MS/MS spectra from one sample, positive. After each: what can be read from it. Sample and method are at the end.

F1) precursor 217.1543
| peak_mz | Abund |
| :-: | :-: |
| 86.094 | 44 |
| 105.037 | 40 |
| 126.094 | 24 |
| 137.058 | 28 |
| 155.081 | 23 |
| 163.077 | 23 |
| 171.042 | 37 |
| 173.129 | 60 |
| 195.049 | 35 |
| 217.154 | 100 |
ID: Tentative composition C10H21N2O3+. The call may need more than this one scan. RT = 31 s

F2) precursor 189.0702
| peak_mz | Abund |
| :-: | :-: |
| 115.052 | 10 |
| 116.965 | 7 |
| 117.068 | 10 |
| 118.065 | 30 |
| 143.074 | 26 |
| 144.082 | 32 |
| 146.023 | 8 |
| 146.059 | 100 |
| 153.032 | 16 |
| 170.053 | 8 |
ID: Low-mass fragments fit 117.068 C9H9+. RT = 56 s

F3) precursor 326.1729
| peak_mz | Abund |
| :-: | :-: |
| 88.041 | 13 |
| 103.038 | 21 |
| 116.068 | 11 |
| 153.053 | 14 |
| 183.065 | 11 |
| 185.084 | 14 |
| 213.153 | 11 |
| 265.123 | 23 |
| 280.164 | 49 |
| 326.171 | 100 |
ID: Low-mass fragments fit 103.038 C4H7O3+. RT = 108 s

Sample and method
Source: Homo sapiens
Acquired on: maXis
Material: feces
Dataset: Danone fermentation study
